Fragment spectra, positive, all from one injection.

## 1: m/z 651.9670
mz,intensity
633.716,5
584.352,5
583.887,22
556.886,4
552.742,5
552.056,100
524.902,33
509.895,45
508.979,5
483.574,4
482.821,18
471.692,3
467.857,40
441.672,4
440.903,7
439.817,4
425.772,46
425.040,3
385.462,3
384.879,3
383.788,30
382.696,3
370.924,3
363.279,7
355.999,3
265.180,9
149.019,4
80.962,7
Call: Reads as inorganic or metal-containing ion. Estimated probability 0.65. tR 43.9 min.

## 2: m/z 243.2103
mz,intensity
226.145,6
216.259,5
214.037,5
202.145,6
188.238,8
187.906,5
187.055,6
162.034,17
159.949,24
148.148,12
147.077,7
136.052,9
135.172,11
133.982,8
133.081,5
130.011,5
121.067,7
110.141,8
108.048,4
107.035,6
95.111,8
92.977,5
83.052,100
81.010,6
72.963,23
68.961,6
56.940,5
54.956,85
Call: Best ion formula, uncertain: C18H27+. A better scan would help confirm this. Much of the strong signal is not assigned to this ion. tR 43.9 min.

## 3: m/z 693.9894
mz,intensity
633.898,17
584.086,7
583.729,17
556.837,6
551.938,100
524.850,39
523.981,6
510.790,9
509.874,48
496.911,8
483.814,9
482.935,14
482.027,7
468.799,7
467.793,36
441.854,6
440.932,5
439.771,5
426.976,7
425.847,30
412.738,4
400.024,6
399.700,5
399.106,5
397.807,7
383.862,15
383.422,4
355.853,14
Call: Reads as inorganic or metal-containing ion. Estimated probability 0.65. tR 43.9 min.

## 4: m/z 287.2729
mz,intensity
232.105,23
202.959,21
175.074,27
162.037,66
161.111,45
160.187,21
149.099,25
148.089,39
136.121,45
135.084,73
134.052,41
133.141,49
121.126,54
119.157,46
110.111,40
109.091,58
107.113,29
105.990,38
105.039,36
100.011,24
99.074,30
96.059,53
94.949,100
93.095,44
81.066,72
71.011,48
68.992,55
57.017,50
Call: Best ion formula, uncertain: C21H35+. A better scan would help confirm this. Much of the strong signal is not assigned to this ion. tR 43.9 min.

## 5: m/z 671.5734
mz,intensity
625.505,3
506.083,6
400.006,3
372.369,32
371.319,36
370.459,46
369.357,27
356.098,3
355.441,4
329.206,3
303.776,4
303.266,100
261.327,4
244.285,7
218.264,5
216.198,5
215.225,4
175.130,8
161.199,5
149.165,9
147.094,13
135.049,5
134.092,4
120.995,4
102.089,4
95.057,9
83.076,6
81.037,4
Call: Best ion formula, uncertain: C45H76NaO2+. This ion alone may not settle the call. tR 43.9 min.

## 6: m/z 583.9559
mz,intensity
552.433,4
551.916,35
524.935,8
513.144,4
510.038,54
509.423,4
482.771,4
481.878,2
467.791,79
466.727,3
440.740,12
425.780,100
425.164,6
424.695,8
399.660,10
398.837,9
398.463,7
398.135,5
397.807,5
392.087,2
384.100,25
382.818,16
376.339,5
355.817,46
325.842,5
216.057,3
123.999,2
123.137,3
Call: Reads as inorganic or metal-containing ion. Estimated probability 0.65. tR 43.9 min.

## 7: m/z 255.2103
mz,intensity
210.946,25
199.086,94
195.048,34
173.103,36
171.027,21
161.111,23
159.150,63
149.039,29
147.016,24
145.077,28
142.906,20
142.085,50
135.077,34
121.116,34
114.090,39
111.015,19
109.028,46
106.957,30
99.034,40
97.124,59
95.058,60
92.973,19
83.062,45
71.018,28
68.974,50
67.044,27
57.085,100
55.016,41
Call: Unknown. tR 43.9 min.

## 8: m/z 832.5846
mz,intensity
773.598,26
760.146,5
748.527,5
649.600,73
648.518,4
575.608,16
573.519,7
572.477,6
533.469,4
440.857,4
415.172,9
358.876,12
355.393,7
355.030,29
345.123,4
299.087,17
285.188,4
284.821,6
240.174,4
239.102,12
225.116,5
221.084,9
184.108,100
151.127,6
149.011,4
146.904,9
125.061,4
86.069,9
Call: Best ion formula, uncertain: C48H83NO8P+. Estimated probability 0.57. tR 43.9 min.
Peak formulas, by exact mass: 240.174 = C17H22N+ | 345.123 = C19H22O4P+ | 355.393 = C24H51O+ | 572.477 = C33H67NO4P+ | 748.527 = C43H75NO7P+ (loss of C5H8O)

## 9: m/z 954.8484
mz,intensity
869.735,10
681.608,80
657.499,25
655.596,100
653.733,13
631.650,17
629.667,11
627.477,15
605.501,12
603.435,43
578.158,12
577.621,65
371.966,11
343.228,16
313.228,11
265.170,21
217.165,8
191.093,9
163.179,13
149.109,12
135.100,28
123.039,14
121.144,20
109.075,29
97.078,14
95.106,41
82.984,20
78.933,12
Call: Best ion formula, uncertain: C59H113NNaO6+. This ion alone may not settle the call. tR 43.9 min.

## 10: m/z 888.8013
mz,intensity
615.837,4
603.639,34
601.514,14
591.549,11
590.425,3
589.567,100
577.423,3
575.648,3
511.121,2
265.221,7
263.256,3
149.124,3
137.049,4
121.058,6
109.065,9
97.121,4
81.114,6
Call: Composition C56H106NO6+; not identified further. tR 43.9 min.

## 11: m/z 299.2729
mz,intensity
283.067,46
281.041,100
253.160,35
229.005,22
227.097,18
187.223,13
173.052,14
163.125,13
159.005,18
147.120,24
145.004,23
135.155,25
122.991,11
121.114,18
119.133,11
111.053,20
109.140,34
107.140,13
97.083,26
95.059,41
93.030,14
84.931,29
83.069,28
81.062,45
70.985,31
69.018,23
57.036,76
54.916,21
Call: Not annotated. tR 43.9 min.

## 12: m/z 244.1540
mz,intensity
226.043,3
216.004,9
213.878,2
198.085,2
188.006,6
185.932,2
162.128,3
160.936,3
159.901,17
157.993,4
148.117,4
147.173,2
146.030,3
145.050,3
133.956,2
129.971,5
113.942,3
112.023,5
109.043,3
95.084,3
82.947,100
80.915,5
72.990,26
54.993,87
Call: Best ion formula, uncertain: C12H22NO4+. A better scan would help confirm this. Much of the strong signal is not assigned to this ion. tR 43.9 min.

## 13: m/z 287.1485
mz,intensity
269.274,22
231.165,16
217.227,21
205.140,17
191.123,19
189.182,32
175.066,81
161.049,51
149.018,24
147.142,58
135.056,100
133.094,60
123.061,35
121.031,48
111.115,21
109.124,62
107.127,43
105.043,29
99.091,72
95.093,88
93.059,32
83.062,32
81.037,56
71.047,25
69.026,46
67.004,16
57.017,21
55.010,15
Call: Mass differences fit C6H8O6 to 111.115. tR 43.9 min.

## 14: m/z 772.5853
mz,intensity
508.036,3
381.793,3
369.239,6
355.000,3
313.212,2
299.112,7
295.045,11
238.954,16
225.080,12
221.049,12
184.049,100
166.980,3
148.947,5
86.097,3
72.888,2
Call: Best ion formula, uncertain: C43H83NO8P+. Likely class: Glycerophospholipids. Estimated probability 0.57. tR 43.9 min.
Peak formulas, by exact mass: 369.239 = C17H38O6P+

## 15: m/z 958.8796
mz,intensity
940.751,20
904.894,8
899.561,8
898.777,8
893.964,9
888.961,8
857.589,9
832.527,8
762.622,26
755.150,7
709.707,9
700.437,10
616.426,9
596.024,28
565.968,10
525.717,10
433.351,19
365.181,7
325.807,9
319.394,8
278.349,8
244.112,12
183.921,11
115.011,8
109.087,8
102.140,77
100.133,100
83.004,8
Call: Best ion formula, uncertain: C61H116NO6+. Much of the strong signal is not assigned to this ion. tR 43.9 min.

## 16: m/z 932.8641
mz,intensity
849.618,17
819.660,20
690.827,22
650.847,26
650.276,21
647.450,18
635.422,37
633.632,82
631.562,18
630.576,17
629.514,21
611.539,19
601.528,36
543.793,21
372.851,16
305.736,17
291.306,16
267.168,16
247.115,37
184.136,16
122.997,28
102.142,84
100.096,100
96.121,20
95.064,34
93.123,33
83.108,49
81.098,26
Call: Best ion formula, uncertain: C59H114NO6+. Much of the strong signal is not assigned to this ion. tR 43.9 min.

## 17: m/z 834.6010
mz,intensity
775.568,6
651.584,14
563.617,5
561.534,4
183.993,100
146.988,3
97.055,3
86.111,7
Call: Best ion formula, uncertain: C48H85NO8P+. A better scan would help confirm this. tR 43.9 min.

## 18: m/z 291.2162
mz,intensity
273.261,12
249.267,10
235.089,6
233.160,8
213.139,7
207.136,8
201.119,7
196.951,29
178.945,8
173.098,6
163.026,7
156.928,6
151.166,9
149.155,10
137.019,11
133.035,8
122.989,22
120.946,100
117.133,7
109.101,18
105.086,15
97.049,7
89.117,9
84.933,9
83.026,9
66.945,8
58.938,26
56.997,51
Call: Not annotated. tR 43.9 min.

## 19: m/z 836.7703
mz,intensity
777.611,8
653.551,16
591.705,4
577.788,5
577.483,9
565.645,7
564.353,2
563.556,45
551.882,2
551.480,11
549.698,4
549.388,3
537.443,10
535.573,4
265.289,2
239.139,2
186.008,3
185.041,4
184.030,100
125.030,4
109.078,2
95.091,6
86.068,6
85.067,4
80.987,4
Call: Best ion formula, uncertain: C52H102NO6+. tR 43.9 min.

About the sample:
Sample origin: Homo sapiens
Mass spectrometer: Orbitrap Eclipse
Preparation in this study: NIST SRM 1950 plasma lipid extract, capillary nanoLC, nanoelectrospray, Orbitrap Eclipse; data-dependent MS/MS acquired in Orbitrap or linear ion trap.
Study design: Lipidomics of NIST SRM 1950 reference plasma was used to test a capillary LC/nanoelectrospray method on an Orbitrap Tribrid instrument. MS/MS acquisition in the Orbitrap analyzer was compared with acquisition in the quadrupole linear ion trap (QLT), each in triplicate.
Method: MS/MS in quadrupole linear ion trap
Material: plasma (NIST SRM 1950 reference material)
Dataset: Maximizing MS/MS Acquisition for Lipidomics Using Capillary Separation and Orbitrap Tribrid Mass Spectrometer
Keywords: lipidomics, nanoLC, tribrid instrument
Repository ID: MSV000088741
